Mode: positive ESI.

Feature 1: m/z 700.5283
263.236 = 1
266.284 = 2
279.268 = 3 C19H35O+
306.276 = 1
337.274 = 67 C21H37O3+
364.261 = 29 C18H39NO4P+
438.295 = 1
460.283 = 4 C23H43NO6P+
559.508 = 19 C37H67O3+
682.515 = 2
700.528 = 100 C39H75NO7P+ (precursor)
ID: Tentatively the lipid PE O-34:3 (C39H74NO7P, [M+H]+). Estimated probability 0.58. Elutes at 6.8 min.

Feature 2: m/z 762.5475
86.097 = 2
125.000 = 4
184.073 = 100 C5H15NO4P+
185.076 = 50
186.078 = 21
760.140 = 8
ID: Tentative composition C44H77NO7P+. Likely class: Glycerophospholipids. Estimated probability 0.78. Elutes at 6.9 min.

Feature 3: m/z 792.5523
184.073 = 15 C5H15NO4P+
651.534 = 100 C43H71O4+
786.603 = 1
ID: Tentative composition C45H79NO8P+. Likely class: Glycerophospholipids. Estimated probability 0.90. Elutes at 7.0 min.

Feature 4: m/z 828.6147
184.073 = 15 C5H15NO4P+
770.604 = 15 C44H85NO7P+ (C2H2O2 lost)
810.589 = 1
811.614 = 1
828.611 = 100 C46H87NO9P+ (precursor)
ID: Tentatively the lipid PC 38:3;O (C46H86NO9P, [M+H]+). Estimated probability 0.66. Elutes at 7.0 min.

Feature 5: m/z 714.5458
245.227 = 1
280.295 = 1
293.281 = 2
306.280 = 1
337.274 = 39 C21H37O3+
378.278 = 17
441.325 = 2
452.315 = 1
460.283 = 4 C23H43NO6P+
551.507 = 3
555.500 = 1
573.523 = 12 C38H69O3+
712.262 = 1
714.539 = 100 C40H77NO7P+ (precursor)
ID: Tentative composition C40H77NO7P+. Elutes at 7.1 min.

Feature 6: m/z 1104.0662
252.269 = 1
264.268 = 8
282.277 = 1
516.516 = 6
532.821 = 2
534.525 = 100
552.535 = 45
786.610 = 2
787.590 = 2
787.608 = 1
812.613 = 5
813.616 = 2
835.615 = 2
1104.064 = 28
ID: Tentative composition C70H139N2O6+. Some main peaks are unassigned, so the spectrum may be mixed. Elutes at 7.3 min.

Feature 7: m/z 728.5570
263.236 = 1
294.315 = 2
306.279 = 1
307.299 = 3 C21H39O+
337.274 = 57 C21H37O3+
339.289 = 4 C21H39O3+
390.276 = 2
392.292 = 28 C20H43NO4P+
460.281 = 4 C23H43NO6P+
466.326 = 1
587.538 = 19 C39H71O3+
710.544 = 2
726.216 = 1
728.558 = 100 C41H79NO7P+ (precursor)
ID: Tentatively the lipid PE O-36:3 (C41H78NO7P, [M+H]+). Estimated probability 0.52. Elutes at 7.5 min.

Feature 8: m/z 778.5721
184.073 = 1
294.314 = 1
307.299 = 1 C21H39O+
361.273 = 6 C23H37O3+
387.289 = 29 C25H39O3+
389.305 = 2 C25H41O3+
392.292 = 12 C20H43NO4P+
418.308 = 3
510.300 = 2 C27H45NO6P+
579.535 = 1 C37H71O4+
637.552 = 17
720.593 = 3
760.564 = 2 C45H79NO6P+ (H2O lost)
778.572 = 100 C45H81NO7P+ (precursor)
ID: Tentatively the lipid PE O-40:6 (C45H80NO7P, [M+H]+). Estimated probability 0.55. Elutes at 7.5 min.

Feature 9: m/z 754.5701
294.317 = 1
307.304 = 1
332.294 = 1
335.258 = 1
337.268 = 1
363.288 = 39 C23H39O3+
392.292 = 16 C20H43NO4P+
448.323 = 1
486.300 = 3 C25H45NO6P+
613.555 = 13 C41H73O3+
736.570 = 1
752.150 = 1
754.573 = 100 C43H81NO7P+ (precursor)
ID: Tentatively the lipid PE O-38:4 (C43H80NO7P, [M+H]+). Estimated probability 0.60. Elutes at 7.6 min.

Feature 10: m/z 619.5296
123.117 = 2
135.119 = 1
262.250 = 3
265.252 = 1
339.261 = 2
339.284 = 5
363.296 = 3
527.469 = 2
527.486 = 15 C36H63O2+ (C3H8O3 lost)
545.504 = 11
601.518 = 65 C39H69O4+ (H2O lost)
601.555 = 5
601.581 = 3
619.527 = 100 C39H71O5+ (precursor)
ID: Tentative composition C39H71O5+. Elutes at 7.8 min.

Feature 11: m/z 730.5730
184.073 = 1
247.244 = 1
265.255 = 2
294.322 = 2
307.304 = 3
339.289 = 45 C21H39O3+
341.270 = 1
367.323 = 3
392.294 = 19
419.251 = 1
462.308 = 2
589.552 = 13
712.563 = 2 C41H79NO6P+ (H2O lost)
730.573 = 100 C41H81NO7P+ (precursor)
ID: Tentatively the lipid PE O-36:2 (C41H80NO7P, [M+H]+). Estimated probability 0.54. Elutes at 7.9 min.

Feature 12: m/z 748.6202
184.072 = 18 C9H12O4+•
311.295 = 1 C20H39O2+
607.563 = 15 C39H75O4+
746.305 = 1
748.618 = 100 C42H87NO7P+ (precursor)
ID: Tentative composition C42H87NO7P+. Likely class: Glycerophospholipids. Estimated probability 0.87. Elutes at 7.9 min.

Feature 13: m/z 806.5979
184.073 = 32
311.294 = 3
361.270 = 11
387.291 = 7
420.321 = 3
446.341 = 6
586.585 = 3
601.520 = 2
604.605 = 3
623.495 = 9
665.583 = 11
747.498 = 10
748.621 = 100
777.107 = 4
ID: Tentative composition C47H85NO7P+. Elutes at 7.9 min.

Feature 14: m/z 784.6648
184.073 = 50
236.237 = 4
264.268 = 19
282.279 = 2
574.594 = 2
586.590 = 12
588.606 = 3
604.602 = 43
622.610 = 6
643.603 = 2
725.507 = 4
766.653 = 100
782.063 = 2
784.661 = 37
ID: Precursor loses H2O to 766.653, C6H12O6 to 604.602. Formula: undetermined. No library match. Elutes at 8.0 min.

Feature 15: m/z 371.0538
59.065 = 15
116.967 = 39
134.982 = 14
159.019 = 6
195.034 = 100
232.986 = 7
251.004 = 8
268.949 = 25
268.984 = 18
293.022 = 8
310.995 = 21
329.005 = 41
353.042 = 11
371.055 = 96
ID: Likely metal adduct ion. Estimated probability 0.78. Elutes at 8.1 min.

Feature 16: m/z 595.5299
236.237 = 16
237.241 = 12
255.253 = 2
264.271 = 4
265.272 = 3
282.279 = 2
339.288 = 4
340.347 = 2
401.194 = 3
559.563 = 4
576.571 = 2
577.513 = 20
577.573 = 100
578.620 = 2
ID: Tentative composition C37H71O5+. Some main peaks are unassigned, so the spectrum may be mixed. Elutes at 8.1 min.

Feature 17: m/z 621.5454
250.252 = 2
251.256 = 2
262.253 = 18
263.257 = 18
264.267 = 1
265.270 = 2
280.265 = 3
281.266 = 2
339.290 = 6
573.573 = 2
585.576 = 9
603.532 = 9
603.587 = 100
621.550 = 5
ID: Tentative composition C39H73O5+. Some main peaks are unassigned, so the spectrum may be mixed. Elutes at 8.2 min.

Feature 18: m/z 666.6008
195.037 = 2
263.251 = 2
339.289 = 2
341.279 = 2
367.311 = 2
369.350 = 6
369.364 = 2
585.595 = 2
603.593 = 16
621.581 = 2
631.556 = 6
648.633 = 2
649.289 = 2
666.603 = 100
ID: Tentative composition C41H80NO5+. Elutes at 8.2 min.

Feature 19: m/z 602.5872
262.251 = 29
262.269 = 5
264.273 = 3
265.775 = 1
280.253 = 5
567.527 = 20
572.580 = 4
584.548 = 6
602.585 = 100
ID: Ion formula C40H76NO2+; adduct and structure open. A better scan would help confirm this. Elutes at 8.2 min.

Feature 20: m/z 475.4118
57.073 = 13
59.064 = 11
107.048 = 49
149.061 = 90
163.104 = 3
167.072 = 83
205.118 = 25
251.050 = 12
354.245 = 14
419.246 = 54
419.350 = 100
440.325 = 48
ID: Tentative composition C31H55O3+. A better scan would help confirm this. Some main peaks are unassigned, so the spectrum may be mixed. Elutes at 8.3 min.

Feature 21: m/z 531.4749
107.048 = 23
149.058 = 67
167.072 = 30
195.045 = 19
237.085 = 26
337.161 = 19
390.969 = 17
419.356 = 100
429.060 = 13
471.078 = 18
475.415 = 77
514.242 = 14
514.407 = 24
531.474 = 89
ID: Ion formula C35H63O3+; adduct and structure open. A better scan would help confirm this. Elutes at 8.3 min.

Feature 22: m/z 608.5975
224.236 = 3
236.237 = 26 C16H30N+
250.253 = 12 C17H32N+
254.247 = 3
264.269 = 3
268.264 = 2
560.574 = 2
572.577 = 8 C39H74NO+ (2 H2O lost)
590.586 = 100 C39H76NO2+ (H2O lost)
608.597 = 20 C39H78NO3+ (precursor)
ID: Tentatively the lipid Cer 39:1;O2 (C39H77NO3, [M+H]+). Estimated probability 0.62. Elutes at 8.3 min.

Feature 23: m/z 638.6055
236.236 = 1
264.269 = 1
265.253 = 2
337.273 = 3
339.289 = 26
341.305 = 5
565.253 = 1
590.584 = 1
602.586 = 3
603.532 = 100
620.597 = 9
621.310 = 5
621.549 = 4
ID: Tentative composition C40H80NO4+. Some main peaks are unassigned, so the spectrum may be mixed. Elutes at 8.3 min.

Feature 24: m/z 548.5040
107.050 = 15 C7H7O+
121.066 = 1
149.060 = 39 C9H9O2+
163.111 = 6 C11H15O+
167.070 = 22 C9H11O3+
205.122 = 3
219.176 = 2
419.351 = 86 C27H47O3+
473.898 = 1
475.414 = 100 C31H55O3+ (C4H11N lost)
531.477 = 14 C35H63O3+ (NH3 lost)
548.503 = 72 C35H66NO3+ (precursor)
ID: Likely Irganox 1076, CCCCCCCCCCCCCCCCCCOC(=O)CCc1cc(C(C)(C)C)c(O)c(C(C)(C)C)c1 or a close isomer (C35H62O3, [M+NH4]+). Likely class: Fatty Acyls. Estimated probability 0.77. Elutes at 8.4 min.
Candidates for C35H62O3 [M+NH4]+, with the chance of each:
- 0.77 Irganox 1076, CCCCCCCCCCCCCCCCCCOC(=O)CCc1cc(C(C)(C)C)c(O)c(C(C)(C)C)c1
- 0.03 octadecyl 3-(2,3-ditert-butyl-4-hydroxyphenyl)propanoate, CCCCCCCCCCCCCCCCCCOC(=O)CCc1ccc(O)c(C(C)(C)C)c1C(C)(C)C
- 0.20 other

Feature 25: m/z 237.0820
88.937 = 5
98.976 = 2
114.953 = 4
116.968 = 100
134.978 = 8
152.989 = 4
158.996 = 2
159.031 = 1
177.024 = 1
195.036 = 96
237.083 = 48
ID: Likely calcium adduct ion: CaC8H21O3S+. Estimated probability 0.93. Elutes at 8.4 min.

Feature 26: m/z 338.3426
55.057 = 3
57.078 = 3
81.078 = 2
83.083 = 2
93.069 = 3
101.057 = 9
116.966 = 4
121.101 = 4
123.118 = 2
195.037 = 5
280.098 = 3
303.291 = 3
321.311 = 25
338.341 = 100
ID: Ion formula C22H44NO+; adduct and structure open. A better scan would help confirm this. Elutes at 8.4 min.

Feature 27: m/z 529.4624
57.071 = 2
147.044 = 14 C9H7O2+
165.054 = 24 C9H9O3+
175.108 = 1
188.086 = 1
203.107 = 10 C13H15O2+
221.116 = 24 C13H17O3+
259.169 = 30 C17H23O2+
277.179 = 7 C17H25O3+
469.293 = 1
469.326 = 1
473.396 = 13 C31H53O3+ (C4H8 lost)
527.763 = 1
529.460 = 100 C35H61O3+ (precursor)
ID: [M+H]+ of C35H60O3; a weak lead is CCCCCCCCCCCCCCCCCCOC(=O)C=Cc1cc(C(C)(C)C)c(O)c(C(C)(C)C)c1 or something close to it. Estimated probability 0.67. Elutes at 8.4 min.
Candidates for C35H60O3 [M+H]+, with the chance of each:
- 0.67 CCCCCCCCCCCCCCCCCCOC(=O)C=Cc1cc(C(C)(C)C)c(O)c(C(C)(C)C)c1
- 0.33 other

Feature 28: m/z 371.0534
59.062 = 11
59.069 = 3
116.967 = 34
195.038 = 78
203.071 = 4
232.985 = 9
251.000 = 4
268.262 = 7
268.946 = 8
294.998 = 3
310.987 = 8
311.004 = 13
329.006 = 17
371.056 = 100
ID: Likely metal adduct ion. A better scan would help confirm this. Estimated probability 0.76. Elutes at 8.4 min.

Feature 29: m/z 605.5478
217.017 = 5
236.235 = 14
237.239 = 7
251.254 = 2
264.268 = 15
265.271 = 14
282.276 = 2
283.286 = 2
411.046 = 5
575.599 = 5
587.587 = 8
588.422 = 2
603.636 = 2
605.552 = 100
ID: Formula: undetermined. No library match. Elutes at 8.6 min.

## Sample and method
Sample origin: Homo sapiens
Clinical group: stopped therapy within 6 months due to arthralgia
Method: positive mode
Time: baseline
Treatment: before aromatase inhibitor therapy
Material: serum
Dataset: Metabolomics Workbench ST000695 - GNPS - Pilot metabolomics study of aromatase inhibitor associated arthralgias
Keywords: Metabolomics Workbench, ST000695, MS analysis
